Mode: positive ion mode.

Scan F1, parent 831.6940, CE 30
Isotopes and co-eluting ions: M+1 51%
[102.1274,999] <C6H16N+>
[339.2885,224] <C21H39O3+>
[184.0738,109] <C5H15NO4P+>
[392.2948,54] <C27H38NO+>
[113.8684,40]
[136.9700,40]
[376.6926,36]
[489.1881,35]
[340.2946,34]
[185.0749,32]
Result: Ion C47H96N2O7P+, likely [M+H]+ of C47H95N2O7P; structure open. A better scan would help confirm this. Observed at 16.6 min.

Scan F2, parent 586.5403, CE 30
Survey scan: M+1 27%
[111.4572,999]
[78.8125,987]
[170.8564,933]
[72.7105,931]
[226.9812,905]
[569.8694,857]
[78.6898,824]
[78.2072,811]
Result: Ion formula probably C35H72NO5+. A better scan would help confirm this. Much of the strong signal is not assigned to this ion. Observed at 16.6 min.

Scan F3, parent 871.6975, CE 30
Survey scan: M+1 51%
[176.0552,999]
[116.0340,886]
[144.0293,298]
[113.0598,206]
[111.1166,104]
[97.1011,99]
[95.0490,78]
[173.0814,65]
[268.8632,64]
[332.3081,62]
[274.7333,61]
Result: By mass alone: 173.0814 C9H9N4+, 144.0293 C5H6NO4+, 116.0340 C4H6NO3+, 113.0598 C6H9O2+, 111.1166 C8H15+, 97.1011 C7H13+, 95.0490 C6H7O+. Observed at 16.6 min.

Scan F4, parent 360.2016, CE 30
[88.1120,999] <C5H14N+>
[50.4900,521]
[95.2355,415]
Result: Ion formula probably C17H30NO7+. Another ion of the same compound would help confirm this. The spectrum may be mixed. Observed at 16.6 min.

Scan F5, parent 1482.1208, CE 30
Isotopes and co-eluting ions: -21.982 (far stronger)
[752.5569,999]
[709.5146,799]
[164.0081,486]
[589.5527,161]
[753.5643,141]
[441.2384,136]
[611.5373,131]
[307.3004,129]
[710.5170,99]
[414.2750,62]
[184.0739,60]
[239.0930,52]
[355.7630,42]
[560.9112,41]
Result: Ion formula probably C82H160N2NaO14P2+. Another ion of the same compound would help confirm this. Much of the strong signal is not assigned to this ion. Observed at 16.6 min.

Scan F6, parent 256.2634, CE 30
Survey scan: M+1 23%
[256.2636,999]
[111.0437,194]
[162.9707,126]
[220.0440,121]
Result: Ion formula probably C16H34NO+. Possibly formed in the source. Observed at 16.6 min.

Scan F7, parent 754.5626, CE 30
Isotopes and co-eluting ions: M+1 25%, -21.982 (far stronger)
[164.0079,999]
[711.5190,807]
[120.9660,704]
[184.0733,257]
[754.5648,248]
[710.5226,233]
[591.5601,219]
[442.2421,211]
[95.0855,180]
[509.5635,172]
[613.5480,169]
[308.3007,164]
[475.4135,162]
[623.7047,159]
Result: By mass alone: 95.0855 C7H11+. Observed at 16.6 min.

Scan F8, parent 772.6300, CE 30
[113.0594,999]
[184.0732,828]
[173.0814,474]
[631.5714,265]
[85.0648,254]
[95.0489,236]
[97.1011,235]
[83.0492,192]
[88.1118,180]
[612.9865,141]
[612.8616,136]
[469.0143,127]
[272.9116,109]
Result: By mass alone: 173.0814 C9H9N4+, 113.0594 C6H9O2+, 97.1011 C7H13+, 95.0489 C6H7O+, 88.1118 C5H14N+, 85.0648 C5H9O+, 83.0492 C5H7O+. The spectrum may be mixed. Observed at 16.6 min.

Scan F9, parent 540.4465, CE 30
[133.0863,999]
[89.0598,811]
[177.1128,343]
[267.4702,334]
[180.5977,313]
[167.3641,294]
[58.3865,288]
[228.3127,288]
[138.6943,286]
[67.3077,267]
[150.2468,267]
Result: [M+NH4]+ of C28H58O8; a weak lead is CCCCCCCCCCCCCCOCCOCCOCCOCCOCCOCCOCCO or something close to it. Much of the strong signal is not assigned to this ion. Observed at 16.6 min.

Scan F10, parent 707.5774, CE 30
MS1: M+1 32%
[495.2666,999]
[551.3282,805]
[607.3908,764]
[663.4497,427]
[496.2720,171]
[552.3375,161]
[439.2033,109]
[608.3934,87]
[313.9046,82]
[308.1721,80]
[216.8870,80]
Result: Ion formula probably C39H81NO7P+. The selected precursor is its M+1 isotope peak. Observed at 16.6 min.

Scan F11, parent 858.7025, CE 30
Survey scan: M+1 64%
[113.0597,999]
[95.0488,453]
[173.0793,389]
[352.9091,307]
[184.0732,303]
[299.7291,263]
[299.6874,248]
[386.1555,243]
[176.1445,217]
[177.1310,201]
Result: By mass alone: 113.0597 C6H9O2+, 95.0488 C6H7O+. Observed at 16.6 min.

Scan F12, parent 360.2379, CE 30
[88.1122,999] <C5H14N+>
[309.7426,350]
[62.8790,324]
[61.6644,305]
Result: Ion formula probably C18H34NO6+. A better scan would help confirm this. The spectrum may be mixed. Observed at 16.6 min.

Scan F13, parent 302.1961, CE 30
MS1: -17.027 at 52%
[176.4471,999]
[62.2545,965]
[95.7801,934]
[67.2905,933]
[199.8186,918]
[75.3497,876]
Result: Ion formula probably C15H28NO5+. A better scan would help confirm this. Much of the strong signal is not assigned to this ion. Observed at 16.6 min.

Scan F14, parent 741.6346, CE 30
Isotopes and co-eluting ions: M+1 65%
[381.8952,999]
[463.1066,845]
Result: Ion formula probably C43H85N2O7+. Another ion of the same compound would help confirm this. Much of the strong signal is not assigned to this ion. Observed at 16.6 min.

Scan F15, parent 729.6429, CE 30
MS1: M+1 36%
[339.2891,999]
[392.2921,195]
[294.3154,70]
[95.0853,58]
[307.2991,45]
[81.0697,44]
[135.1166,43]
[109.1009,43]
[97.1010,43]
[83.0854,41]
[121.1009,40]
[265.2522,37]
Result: Ion formula probably C43H86NO7+. The selected precursor is its M+1 isotope peak. Observed at 16.6 min.

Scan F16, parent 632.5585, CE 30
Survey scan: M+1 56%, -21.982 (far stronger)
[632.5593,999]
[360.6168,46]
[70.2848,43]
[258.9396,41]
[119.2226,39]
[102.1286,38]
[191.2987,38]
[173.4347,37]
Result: Ion formula C38H75NNaO4+; adduct and structure open. Another ion of the same compound would help confirm this. Observed at 16.6 min.

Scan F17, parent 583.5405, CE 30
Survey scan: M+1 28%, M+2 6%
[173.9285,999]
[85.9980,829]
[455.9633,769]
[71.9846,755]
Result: Likely inorganic or metal-containing ion. Observed at 16.6 min.

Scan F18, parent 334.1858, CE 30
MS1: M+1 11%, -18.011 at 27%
[97.0647,999] <C6H9O+>
[113.0596,523] <C6H9O2+>
[111.0436,493] <C6H7O2+>
[109.0654,477] <C7H9O+>
[313.7952,451]
[263.3000,401]
[131.0708,391] <C6H11O3+>
Result: Ion C15H28NO7+, likely [M+NH4]+ of C15H24O7; structure open. A better scan would help confirm this. Observed at 16.6 min.

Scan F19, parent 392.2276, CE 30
[149.0231,999] <C8H5O3+>
[150.0262,386]
[71.0854,141] <C5H11+>
[57.0699,119] <C4H9+>
[167.0339,99] <C8H7O4+>
[88.1120,79]
[168.0377,57]
[97.0646,30]
Result: Ion formula probably C18H34NO8+. This spectrum alone may not be enough to confirm it. The spectrum may be mixed. Observed at 16.6 min.

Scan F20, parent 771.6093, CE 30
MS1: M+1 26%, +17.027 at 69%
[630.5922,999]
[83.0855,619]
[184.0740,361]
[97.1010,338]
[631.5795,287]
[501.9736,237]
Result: Ion formula probably C44H85NO7P+. Likely class: Glycerophospholipids. The selected precursor is its M+1 isotope peak. Observed at 16.6 min.

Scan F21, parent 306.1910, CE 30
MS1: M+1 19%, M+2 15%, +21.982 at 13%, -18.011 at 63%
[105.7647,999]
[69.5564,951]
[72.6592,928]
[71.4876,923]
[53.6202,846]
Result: Ion formula probably C14H28NO6+. A better scan would help confirm this. Much of the strong signal is not assigned to this ion. Observed at 16.6 min.

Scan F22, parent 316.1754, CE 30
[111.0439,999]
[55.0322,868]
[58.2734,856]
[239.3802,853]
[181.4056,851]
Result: Ion formula probably C15H26NO6+. Another ion of the same compound would help confirm this. Much of the strong signal is not assigned to this ion. The spectrum may be mixed. Observed at 16.6 min.

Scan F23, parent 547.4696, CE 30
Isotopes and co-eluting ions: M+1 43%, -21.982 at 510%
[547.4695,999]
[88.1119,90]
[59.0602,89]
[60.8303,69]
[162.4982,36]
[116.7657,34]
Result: Ion formula probably C33H64NaO4+. Another ion of the same compound would help confirm this. Observed at 16.6 min.

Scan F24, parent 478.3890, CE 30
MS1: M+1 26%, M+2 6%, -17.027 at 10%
[88.1119,999] <C5H14N+>
[59.0603,86]
[450.2594,38]
[83.8877,35]
[61.0037,31]
Result: Ion formula probably C29H52NO4+. Likely class: Steroids and steroid derivatives. Observed at 16.6 min.

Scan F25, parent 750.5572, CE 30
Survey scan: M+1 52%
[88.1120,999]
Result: Tentative formulas, best first: C49H72N3O3+ (score 0.11, explains 67%). By mass alone: 88.1120 C5H14N+. Observed at 16.6 min.

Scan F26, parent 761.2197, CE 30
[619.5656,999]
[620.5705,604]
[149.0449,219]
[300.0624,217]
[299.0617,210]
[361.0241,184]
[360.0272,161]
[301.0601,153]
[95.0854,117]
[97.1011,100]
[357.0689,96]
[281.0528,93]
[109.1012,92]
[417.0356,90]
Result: By mass alone: 109.1012 C8H13+, 97.1011 C7H13+, 95.0854 C7H11+. The spectrum may be mixed. Observed at 16.6 min.

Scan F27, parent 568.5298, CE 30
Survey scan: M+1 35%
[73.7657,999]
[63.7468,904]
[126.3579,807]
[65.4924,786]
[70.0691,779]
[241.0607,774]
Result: Ion formula probably C35H70NO4+. Another ion of the same compound would help confirm this. Much of the strong signal is not assigned to this ion. Observed at 16.6 min.

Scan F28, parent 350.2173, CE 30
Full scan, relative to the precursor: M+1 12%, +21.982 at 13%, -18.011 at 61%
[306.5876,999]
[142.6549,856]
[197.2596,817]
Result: Ion formula probably C16H32NO7+. A better scan would help confirm this. Much of the strong signal is not assigned to this ion. Observed at 16.6 min.

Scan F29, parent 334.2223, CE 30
[97.0646,999] <C6H9O+>
[113.0598,756] <C6H9O2+>
[131.0698,616] <C6H11O3+>
[95.0855,560] <C7H11+>
[107.9312,465]
Result: Ion formula probably C16H32NO6+. The spectrum may be mixed. Observed at 16.6 min.

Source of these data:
Species: Caenorhabditis elegans
Mass spectrometer: Thermo Orbitrap ID-X Tribrid
Genotype: osm-8(dr170) mutant
Medium: NGM plates with OP50, 51 mM NaCl
Method: positive mode lipidomics, C18
Time: day 1 adult
Material: whole worms (day 1 adults)
This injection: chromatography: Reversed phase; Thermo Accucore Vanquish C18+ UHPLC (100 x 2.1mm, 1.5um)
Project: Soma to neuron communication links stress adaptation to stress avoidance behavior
